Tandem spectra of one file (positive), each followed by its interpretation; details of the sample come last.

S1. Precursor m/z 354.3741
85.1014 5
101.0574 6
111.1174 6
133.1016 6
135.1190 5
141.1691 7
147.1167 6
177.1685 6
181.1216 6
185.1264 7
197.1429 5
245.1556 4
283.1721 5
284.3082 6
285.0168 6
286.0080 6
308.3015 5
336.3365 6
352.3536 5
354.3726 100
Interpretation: Ion formula probably C23H48NO+. This scan alone may not settle the call. RT = 571 s

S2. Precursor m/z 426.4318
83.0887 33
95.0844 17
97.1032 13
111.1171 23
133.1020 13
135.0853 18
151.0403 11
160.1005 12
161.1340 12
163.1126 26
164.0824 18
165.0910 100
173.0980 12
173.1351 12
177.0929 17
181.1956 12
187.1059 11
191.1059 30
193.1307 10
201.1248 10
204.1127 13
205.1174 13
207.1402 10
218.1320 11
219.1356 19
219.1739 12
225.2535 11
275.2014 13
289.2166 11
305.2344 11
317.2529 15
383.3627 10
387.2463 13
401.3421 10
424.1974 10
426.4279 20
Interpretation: Ion formula probably C27H56NO2+. This scan alone may not settle the call. RT = 569 s

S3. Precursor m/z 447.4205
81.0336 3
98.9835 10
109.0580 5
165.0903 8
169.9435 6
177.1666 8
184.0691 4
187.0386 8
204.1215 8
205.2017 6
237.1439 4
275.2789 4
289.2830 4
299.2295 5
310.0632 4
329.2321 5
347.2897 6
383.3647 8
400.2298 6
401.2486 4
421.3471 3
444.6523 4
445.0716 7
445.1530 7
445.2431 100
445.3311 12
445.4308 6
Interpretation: Ion formula probably C30H55O2+. Another ion of the same compound would help confirm this. Much of the strong signal is not assigned to this ion. RT = 590 s

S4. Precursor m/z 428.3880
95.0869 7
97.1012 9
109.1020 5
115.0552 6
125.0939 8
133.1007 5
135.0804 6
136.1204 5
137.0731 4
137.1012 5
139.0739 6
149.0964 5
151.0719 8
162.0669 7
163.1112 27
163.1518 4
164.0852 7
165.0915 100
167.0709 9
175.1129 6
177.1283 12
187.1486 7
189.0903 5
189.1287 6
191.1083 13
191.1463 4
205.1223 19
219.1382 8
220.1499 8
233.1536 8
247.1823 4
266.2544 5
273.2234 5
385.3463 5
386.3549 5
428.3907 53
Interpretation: By mass alone: 167.0709 C9H11O3+, 165.0915 C10H13O2+, 149.0964 C10H13O+, 135.0804 C9H11O+, 109.1020 C8H13+, 97.1012 C7H13+. RT = 566 s

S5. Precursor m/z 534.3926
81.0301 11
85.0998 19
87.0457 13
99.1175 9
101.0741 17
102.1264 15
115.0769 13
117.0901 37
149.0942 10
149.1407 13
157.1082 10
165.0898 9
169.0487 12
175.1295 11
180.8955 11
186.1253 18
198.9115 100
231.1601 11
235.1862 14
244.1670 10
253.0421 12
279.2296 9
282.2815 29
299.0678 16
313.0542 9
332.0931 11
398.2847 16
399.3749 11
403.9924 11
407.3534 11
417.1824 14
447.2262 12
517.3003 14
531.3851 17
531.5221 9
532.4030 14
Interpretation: By mass alone: 157.1082 C6H13N4O+, 99.1175 C7H15+. RT = 529 s

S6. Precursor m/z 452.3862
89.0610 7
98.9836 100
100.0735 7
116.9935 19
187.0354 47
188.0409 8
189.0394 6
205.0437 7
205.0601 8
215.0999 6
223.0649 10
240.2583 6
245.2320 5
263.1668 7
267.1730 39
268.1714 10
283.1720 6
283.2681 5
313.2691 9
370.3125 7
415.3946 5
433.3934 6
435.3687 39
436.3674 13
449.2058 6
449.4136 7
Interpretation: Ion formula probably C24H55NO4P+. (p = 0.68). RT = 530 s.
Peak assignments: 267.1730 C12H28O4P+; 98.9836 H4O4P+
Possible structures for C24H51O4P [M+NH4]+ (probability): Tris(2-ethylhexyl)phosphate, CCCCC(CC)COP(=O)(OCC(CC)CCCC)OCC(CC)CCCC: 0.10; none of these: 0.90

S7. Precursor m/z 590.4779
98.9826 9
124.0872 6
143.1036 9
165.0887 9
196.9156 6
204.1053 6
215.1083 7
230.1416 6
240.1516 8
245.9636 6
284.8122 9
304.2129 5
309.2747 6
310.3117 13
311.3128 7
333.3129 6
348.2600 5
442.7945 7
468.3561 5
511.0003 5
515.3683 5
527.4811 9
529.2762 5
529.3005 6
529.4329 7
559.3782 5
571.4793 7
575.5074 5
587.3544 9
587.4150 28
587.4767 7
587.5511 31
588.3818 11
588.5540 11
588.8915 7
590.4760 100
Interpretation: Ion formula probably C34H65NNaO5+. Another ion of the same compound would help confirm this. RT = 585 s

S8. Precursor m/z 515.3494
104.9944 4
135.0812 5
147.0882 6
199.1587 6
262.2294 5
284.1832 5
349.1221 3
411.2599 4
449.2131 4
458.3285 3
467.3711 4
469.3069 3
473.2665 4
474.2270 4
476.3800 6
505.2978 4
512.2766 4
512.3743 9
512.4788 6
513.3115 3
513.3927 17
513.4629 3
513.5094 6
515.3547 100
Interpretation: Losses from the precursor: C2H6O to 469.3069. By mass alone: 135.0812 C9H11O+. RT = 615 s

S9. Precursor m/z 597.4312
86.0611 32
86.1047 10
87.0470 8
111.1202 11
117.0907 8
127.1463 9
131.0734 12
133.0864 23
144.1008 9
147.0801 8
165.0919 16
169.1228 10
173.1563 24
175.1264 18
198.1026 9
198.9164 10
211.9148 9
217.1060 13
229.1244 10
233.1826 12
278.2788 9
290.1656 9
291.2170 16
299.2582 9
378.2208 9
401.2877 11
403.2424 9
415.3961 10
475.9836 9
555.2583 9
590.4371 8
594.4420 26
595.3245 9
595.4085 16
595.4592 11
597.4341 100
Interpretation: By mass alone: 169.1228 C10H17O2+, 165.0919 C10H13O2+. RT = 541 s

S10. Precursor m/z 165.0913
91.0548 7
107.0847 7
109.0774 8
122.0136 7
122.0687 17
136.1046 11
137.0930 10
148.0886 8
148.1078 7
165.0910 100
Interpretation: Ion formula probably C10H13O2+. RT = 555 s

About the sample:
Organism or sample type: Homo sapiens
Acquired on: maXis impact HD
Preparation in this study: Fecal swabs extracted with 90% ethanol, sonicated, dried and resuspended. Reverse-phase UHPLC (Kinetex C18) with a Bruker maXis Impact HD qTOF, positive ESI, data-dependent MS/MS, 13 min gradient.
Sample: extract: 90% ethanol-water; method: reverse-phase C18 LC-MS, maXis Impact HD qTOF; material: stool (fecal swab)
Study: American Gut Phase 1 - Metabolomics
Tags: human, stool, fecal, metabolome
MassIVE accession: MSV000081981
